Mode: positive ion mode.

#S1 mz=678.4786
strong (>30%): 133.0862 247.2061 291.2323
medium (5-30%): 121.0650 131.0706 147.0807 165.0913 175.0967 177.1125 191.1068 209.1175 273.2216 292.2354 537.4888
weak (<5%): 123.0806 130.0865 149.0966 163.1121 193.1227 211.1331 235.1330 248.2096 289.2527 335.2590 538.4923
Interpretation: Tentatively CCCCCCCCCc1ccc(OCCOCCOCCOCCOCCOCCOCCOCCOCCOCCO)cc1 or a related isomer (C35H64O11, [M+NH4]+). Class: Phenol ethers. Confidence 0.52. RT = 7.7 min.
Ranked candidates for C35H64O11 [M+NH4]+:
CCCCCCCCCc1ccc(OCCOCCOCCOCCOCCOCCOCCOCCOCCOCCO)cc1, p=20%
CCCCCC(C)(CC)c1ccc(OCCOCCOCCOCCOCCOCCOCCOCCOCCOCCO)cc1, p=3%
other, p=77%
Annotated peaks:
121.0650: C8H9O+
123.0806: C8H11O+
131.0706: C6H11O3+
133.0862: C6H13O3+
147.0807: C10H11O+
149.0966: C10H13O+
163.1121: C11H15O+
165.0913: C10H13O2+
175.0967: C8H15O4+
177.1125: C8H17O4+
191.1068: C12H15O2+
193.1227: C12H17O2+
209.1175: C12H17O3+
211.1331: C12H19O3+
247.2061: C17H27O+
273.2216: C19H29O+
291.2323: C19H31O2+
335.2590: C21H35O3+
537.4888: C34H65O4+

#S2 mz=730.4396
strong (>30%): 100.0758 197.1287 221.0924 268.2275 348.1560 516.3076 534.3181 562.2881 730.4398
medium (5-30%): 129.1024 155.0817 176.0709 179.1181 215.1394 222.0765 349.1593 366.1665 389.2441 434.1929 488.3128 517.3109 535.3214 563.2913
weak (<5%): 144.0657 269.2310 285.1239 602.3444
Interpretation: C38H60N5O9+; most likely C38H59N5O9 as [M+H]+. No structure assigned. A better scan would help confirm this. Confidence 0.75. RT = 7.7 min.
Annotated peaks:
100.0758: C5H10NO+
129.1024: C6H13N2O+
155.0817: C7H11N2O2+
176.0709: C10H10NO2+
179.1181: C10H15N2O+
197.1287: C10H17N2O2+
215.1394: C10H19N2O3+
221.0924: C11H13N2O3+
268.2275: C16H30NO2+
348.1560: C17H22N3O5+
366.1665: C17H24N3O6+
389.2441: C22H33N2O4+
434.1929: C21H28N3O7+
488.3128: C27H42N3O5+
516.3076: C28H42N3O6+
534.3181: C28H44N3O7+
562.2881: C27H40N5O8+
730.4398: C38H60N5O9+ precursor

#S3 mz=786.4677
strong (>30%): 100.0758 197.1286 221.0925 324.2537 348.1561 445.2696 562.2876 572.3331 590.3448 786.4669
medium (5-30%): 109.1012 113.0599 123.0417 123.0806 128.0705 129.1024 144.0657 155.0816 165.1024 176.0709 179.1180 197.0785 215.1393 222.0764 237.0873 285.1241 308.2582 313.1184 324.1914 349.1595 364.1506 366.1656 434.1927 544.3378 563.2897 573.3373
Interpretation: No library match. No formula scored well. Fragments with one fitting formula: 165.1024 C9H13N2O+, 155.0816 C7H11N2O2+, 144.0657 C6H10NO3+, 129.1024 C6H13N2O+, 123.0806 C8H11O+, 113.0599 C6H9O2+, 109.1012 C8H13+, 100.0758 C5H10NO+. RT = 7.8 min

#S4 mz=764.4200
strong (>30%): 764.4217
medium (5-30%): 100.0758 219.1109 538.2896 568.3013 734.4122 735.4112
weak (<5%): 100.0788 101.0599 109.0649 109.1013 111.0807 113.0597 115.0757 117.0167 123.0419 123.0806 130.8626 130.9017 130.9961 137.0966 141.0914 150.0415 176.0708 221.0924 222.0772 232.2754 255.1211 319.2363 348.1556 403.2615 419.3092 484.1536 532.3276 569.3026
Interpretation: Best ion formula, uncertain: C39H59N5NaO9+. Confidence 0.67. RT = 7.8 min.
Annotated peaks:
100.0758: C5H10NO+
101.0599: C5H9O2+
109.0649: C7H9O+
109.1013: C8H13+
111.0807: C7H11O+
113.0597: C6H9O2+
115.0757: C6H11O2+
123.0419: C5H8NaO2+
123.0806: C8H11O+
137.0966: C9H13O+
141.0914: C8H13O2+
150.0415: C5H4N5O+
176.0708: C10H10NO2+
219.1109: C10H16N2NaO2+
221.0924: C11H13N2O3+
734.4122: C38H57N5NaO8+
764.4217: C39H59N5NaO9+ precursor

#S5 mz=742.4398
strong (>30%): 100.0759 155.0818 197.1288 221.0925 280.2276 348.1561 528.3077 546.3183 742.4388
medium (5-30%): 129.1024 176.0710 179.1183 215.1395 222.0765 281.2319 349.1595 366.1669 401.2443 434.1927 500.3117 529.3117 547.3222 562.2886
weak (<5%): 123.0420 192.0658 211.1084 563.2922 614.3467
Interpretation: C39H60N5O9+; most likely C39H59N5O9 as [M+H]+. No structure assigned. A better scan would help confirm this. Confidence 0.75. RT = 7.8 min.
Ranked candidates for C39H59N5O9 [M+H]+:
CCCCCCCCCCCC(OC(=O)C(CCCCN(O)C(C)=O)NC(=O)c1coc(-c2ccccc2)n1)C(C)C(=O)NC1CCCCN(O)C1=O (in silico), p=12%
Nocardimicin C, CCCCCCCCCCCC(OC(=O)C(CCCCN(O)C(C)=O)NC(=O)c1coc(-c2ccccc2O)n1)C(C)C(=O)NC1CCCCNC1=O, p=5%
other, p=83%
Annotated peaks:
100.0759: C5H10NO+
129.1024: C6H13N2O+
155.0818: C7H11N2O2+
176.0710: C10H10NO2+
179.1183: C10H15N2O+
197.1288: C10H17N2O2+
215.1395: C10H19N2O3+
221.0925: C11H13N2O3+
280.2276: C17H30NO2+
348.1561: C17H22N3O5+
366.1669: C17H24N3O6+
401.2443: C23H33N2O4+
434.1927: C21H28N3O7+
500.3117: C28H42N3O5+
528.3077: C29H42N3O6+
546.3183: C29H44N3O7+
562.2886: C27H40N5O8+
742.4388: C39H60N5O9+ precursor

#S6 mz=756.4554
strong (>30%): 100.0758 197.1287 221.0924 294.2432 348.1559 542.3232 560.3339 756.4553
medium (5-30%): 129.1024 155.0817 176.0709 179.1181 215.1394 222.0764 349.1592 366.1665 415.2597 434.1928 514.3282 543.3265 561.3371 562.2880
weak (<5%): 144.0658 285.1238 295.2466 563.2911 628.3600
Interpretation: C40H62N5O9+; most likely C40H61N5O9 as [M+H]+. No structure assigned. A better scan would help confirm this. Confidence 0.74. RT = 7.9 min.
Annotated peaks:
100.0758: C5H10NO+
129.1024: C6H13N2O+
155.0817: C7H11N2O2+
176.0709: C10H10NO2+
179.1181: C10H15N2O+
197.1287: C10H17N2O2+
215.1394: C10H19N2O3+
221.0924: C11H13N2O3+
294.2432: C18H32NO2+
348.1559: C17H22N3O5+
366.1665: C17H24N3O6+
415.2597: C24H35N2O4+
434.1928: C21H28N3O7+
514.3282: C29H44N3O5+
542.3232: C30H44N3O6+
560.3339: C30H46N3O7+
562.2880: C27H40N5O8+
756.4553: C40H62N5O9+ precursor

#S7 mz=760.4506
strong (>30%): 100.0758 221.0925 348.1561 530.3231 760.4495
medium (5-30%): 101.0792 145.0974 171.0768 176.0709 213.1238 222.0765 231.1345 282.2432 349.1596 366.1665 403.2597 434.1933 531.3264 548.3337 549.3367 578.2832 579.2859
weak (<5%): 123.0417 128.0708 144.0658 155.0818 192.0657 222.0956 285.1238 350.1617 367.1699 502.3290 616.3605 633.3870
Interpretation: Tentatively CCCCCCCCCCCC(=O)N(O)CCCCC(NC(=O)C1(C)COC(c2ccccc2O)=N1)C(=O)OC(C)CC(=O)NC1CCCCN(O)C1=O or a related isomer (C39H61N5O10, [M+H]+). Class: Carboxylic acids and derivatives. Confidence 0.53. RT = 7.9 min.
Ranked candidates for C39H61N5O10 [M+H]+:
CCCCCCCCCCCC(=O)N(O)CCCCC(NC(=O)C1(C)COC(c2ccccc2O)=N1)C(=O)OC(C)CC(=O)NC1CCCCN(O)C1=O, p=53%
other, p=47%
Annotated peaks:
100.0758: C5H10NO+
128.0708: C6H10NO2+
145.0974: C6H13N2O2+
171.0768: C7H11N2O3+
176.0709: C10H10NO2+
213.1238: C10H17N2O3+
221.0925: C11H13N2O3+
231.1345: C10H19N2O4+
282.2432: C17H32NO2+
348.1561: C17H22N3O5+
366.1665: C17H24N3O6+
403.2597: C23H35N2O4+
434.1933: C21H28N3O7+
530.3231: C29H44N3O6+
548.3337: C29H46N3O7+
578.2832: C27H40N5O9+
760.4495: C39H62N5O10+ precursor

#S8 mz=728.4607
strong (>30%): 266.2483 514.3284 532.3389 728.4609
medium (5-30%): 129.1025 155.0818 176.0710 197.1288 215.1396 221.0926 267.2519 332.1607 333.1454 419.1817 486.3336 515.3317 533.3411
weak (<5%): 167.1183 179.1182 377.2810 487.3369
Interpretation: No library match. Tentative formulas, best first: C44H62N3O6+ (92% of fragment height). Fragments with one fitting formula: 155.0818 C7H11N2O2+, 129.1025 C6H13N2O+. RT = 7.9 min

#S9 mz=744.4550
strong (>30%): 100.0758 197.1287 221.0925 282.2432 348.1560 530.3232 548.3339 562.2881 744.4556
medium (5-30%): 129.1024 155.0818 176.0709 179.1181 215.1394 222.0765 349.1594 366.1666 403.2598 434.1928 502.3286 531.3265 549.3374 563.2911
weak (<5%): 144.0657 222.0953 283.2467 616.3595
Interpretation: C39H62N5O9+; most likely C39H61N5O9 as [M+H]+. No structure assigned. Confidence 0.78. RT = 7.9 min.
Ranked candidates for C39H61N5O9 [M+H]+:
CCCCCCCCCCCC(=O)N(O)CCCCC(NC(=O)C1(C)COC(c2ccccc2O)=N1)C(=O)OC(C)CC(=O)NC1CCCCNC1=O (in silico), p=10%
other, p=90%
Annotated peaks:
100.0758: C5H10NO+
129.1024: C6H13N2O+
155.0818: C7H11N2O2+
176.0709: C10H10NO2+
179.1181: C10H15N2O+
197.1287: C10H17N2O2+
215.1394: C10H19N2O3+
221.0925: C11H13N2O3+
282.2432: C17H32NO2+
348.1560: C17H22N3O5+
366.1666: C17H24N3O6+
403.2598: C23H35N2O4+
434.1928: C21H28N3O7+
502.3286: C28H44N3O5+
530.3232: C29H44N3O6+
548.3339: C29H46N3O7+
562.2881: C27H40N5O8+
744.4556: C39H62N5O9+ precursor

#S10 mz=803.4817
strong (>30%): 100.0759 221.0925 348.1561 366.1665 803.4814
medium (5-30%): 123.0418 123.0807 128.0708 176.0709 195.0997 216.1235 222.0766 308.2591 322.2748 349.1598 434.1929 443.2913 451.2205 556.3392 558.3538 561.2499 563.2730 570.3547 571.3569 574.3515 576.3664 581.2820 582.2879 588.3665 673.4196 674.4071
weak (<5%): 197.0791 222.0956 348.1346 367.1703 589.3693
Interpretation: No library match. No formula scored well. Fragments with one fitting formula: 128.0708 C6H10NO2+, 123.0807 C8H11O+, 100.0759 C5H10NO+. RT = 8.0 min

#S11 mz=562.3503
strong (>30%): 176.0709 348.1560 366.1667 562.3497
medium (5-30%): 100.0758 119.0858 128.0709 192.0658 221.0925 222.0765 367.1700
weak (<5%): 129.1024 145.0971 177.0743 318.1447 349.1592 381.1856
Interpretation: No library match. Tentative formulas, best first: C30H48N3O7+ (86% of fragment height). Top candidate: [M+H]+ of C30H47N3O7. Under C30H48N3O7+: assigned ions: 366.1667 C17H24N3O6+, 348.1560 C17H22N3O5+, 222.0765 C11H12NO4+, 221.0925 C11H13N2O3+, 192.0658 C10H10NO3+, 176.0709 C10H10NO2+, 128.0709 C6H10NO2+, 119.0858 C9H11+, 100.0758 C5H10NO+. RT = 8.0 min

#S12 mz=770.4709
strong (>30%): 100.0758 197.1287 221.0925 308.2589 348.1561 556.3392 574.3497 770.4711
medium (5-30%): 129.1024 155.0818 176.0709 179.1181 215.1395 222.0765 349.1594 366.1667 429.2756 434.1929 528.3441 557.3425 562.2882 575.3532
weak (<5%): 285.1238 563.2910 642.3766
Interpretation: Best ion formula, uncertain: C41H64N5O9+. Confidence 0.54. RT = 8.0 min.
Ranked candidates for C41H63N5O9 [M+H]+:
CCCCCCCCCCCC=CC(=O)N(O)CCCCC(NC(=O)C1(C)COC(c2ccccc2O)=N1)C(=O)OC(C)CC(=O)NC1CCCCNC1=O (in silico), p=10%
CCCCCCCCCCCC=CC(=O)N(O)CCCCC(NC(=O)C1N=C(c2ccccc2O)OC1C)C(=O)OC(C)CC(=O)NC1CCCCNC1=O (in silico), p=3%
other, p=87%
Annotated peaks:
100.0758: C5H10NO+
129.1024: C6H13N2O+
155.0818: C7H11N2O2+
176.0709: C10H10NO2+
179.1181: C10H15N2O+
197.1287: C10H17N2O2+
215.1395: C10H19N2O3+
221.0925: C11H13N2O3+
308.2589: C19H34NO2+
348.1561: C17H22N3O5+
366.1667: C17H24N3O6+
429.2756: C25H37N2O4+
434.1929: C21H28N3O7+
528.3441: C30H46N3O5+
556.3392: C31H46N3O6+
562.2882: C27H40N5O8+
770.4711: C41H64N5O9+ precursor

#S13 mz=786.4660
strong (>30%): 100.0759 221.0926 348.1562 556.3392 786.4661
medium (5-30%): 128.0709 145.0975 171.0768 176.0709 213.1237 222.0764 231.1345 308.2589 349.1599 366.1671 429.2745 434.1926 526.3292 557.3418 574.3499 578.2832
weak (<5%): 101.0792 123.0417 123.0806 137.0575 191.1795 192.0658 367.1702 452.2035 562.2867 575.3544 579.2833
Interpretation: C41H64N5O10+; most likely C41H63N5O10 as [M+H]+. No structure assigned. Confidence 0.83. RT = 8.0 min.
Ranked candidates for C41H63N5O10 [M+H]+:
CCCCCCCCC=CCCCC(=O)N(O)CCCCC(NC(=O)C1(C)COC(c2ccccc2O)=N1)C(=O)OC(C)CC(=O)NC1CCCCN(O)C1=O, p=20%
Nocardimicin D, CCCCCCCCCCCCCC(OC(=O)C(CCCCN(O)C(C)=O)NC(=O)c1coc(-c2ccccc2O)n1)C(C)C(=O)NC1CCCCN(O)C1=O, p=10%
CCCCCCCCCCCC=CC(=O)N(O)CCCCC(NC(=O)C1COC(c2c(C)cccc2O)=N1)C(=O)OC(C)CC(=O)NC1CCCCN(O)C1=O, p=5%
CCCCCCCCC=CCCCC(=O)N(O)CCCCC(NC(=O)C1(C)COC(c2cccc(O)c2)=N1)C(=O)OC(C)CC(=O)NC1CCCCN(O)C1=O (in silico), p=4%
other, p=61%
Annotated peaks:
100.0759: C5H10NO+
128.0709: C6H10NO2+
145.0975: C6H13N2O2+
171.0768: C7H11N2O3+
176.0709: C10H10NO2+
192.0658: C10H10NO3+
213.1237: C10H17N2O3+
221.0926: C11H13N2O3+
231.1345: C10H19N2O4+
308.2589: C19H34NO2+
348.1562: C17H22N3O5+
366.1671: C17H24N3O6+
429.2745: C25H37N2O4+
434.1926: C21H28N3O7+
526.3292: C30H44N3O5+
556.3392: C31H46N3O6+
578.2832: C27H40N5O9+
786.4661: C41H64N5O10+ precursor

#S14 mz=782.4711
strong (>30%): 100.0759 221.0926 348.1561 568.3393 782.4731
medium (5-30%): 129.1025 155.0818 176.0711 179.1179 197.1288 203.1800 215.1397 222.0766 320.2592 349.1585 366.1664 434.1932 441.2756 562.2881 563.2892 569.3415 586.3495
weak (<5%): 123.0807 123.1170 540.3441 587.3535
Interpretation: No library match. No formula scored well. Fragments with one fitting formula: 129.1025 C6H13N2O+, 100.0759 C5H10NO+. RT = 8.0 min

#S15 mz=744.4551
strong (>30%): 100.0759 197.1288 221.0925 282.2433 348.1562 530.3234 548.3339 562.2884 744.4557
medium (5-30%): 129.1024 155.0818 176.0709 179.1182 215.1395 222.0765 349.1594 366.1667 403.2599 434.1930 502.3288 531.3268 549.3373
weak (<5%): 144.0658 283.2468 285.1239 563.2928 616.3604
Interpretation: C39H62N5O9+; most likely C39H61N5O9 as [M+H]+. No structure assigned. Confidence 0.78. RT = 8.0 min.
Ranked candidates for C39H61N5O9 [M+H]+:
CCCCCCCCCCCC(=O)N(O)CCCCC(NC(=O)C1(C)COC(c2ccccc2O)=N1)C(=O)OC(C)CC(=O)NC1CCCCNC1=O (in silico), p=10%
other, p=90%
Annotated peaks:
100.0759: C5H10NO+
129.1024: C6H13N2O+
155.0818: C7H11N2O2+
176.0709: C10H10NO2+
179.1182: C10H15N2O+
197.1288: C10H17N2O2+
215.1395: C10H19N2O3+
221.0925: C11H13N2O3+
282.2433: C17H32NO2+
348.1562: C17H22N3O5+
366.1667: C17H24N3O6+
403.2599: C23H35N2O4+
434.1930: C21H28N3O7+
530.3234: C29H44N3O6+
548.3339: C29H46N3O7+
562.2884: C27H40N5O8+
744.4557: C39H62N5O9+ precursor

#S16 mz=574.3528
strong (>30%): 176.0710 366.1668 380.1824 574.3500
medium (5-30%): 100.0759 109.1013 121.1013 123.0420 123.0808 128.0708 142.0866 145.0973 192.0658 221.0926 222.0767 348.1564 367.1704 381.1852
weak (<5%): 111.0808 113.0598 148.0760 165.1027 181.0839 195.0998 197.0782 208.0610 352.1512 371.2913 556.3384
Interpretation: C31H48N3O7+; most likely C31H47N3O7 as [M+H]+. No structure assigned. Confidence 0.73. RT = 8.0 min.
Annotated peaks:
100.0759: C5H10NO+
109.1013: C8H13+
111.0808: C7H11O+
113.0598: C6H9O2+
121.1013: C9H13+
123.0808: C8H11O+
128.0708: C6H10NO2+
142.0866: C7H12NO2+
145.0973: C6H13N2O2+
176.0710: C10H10NO2+
192.0658: C10H10NO3+
221.0926: C11H13N2O3+
222.0767: C11H12NO4+
348.1564: C17H22N3O5+
352.1512: C16H22N3O6+
366.1668: C17H24N3O6+
380.1824: C18H26N3O6+
574.3500: C31H48N3O7+ precursor

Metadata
Sample origin: Streptomyces sp.
Acquired on: Q Exactive
Preparation in this study: Strains grown 14 days at 28 C on solid ISP-2 in 96-deep-well plates, extracted with methanol by sonication, dried, redissolved in 50% methanol. Kinetex C18 UHPLC, Q Exactive, positive mode DDA.
Time: 14 days
Medium: ISP-2 agar
Material: culture extract
Extract: methanol
Method: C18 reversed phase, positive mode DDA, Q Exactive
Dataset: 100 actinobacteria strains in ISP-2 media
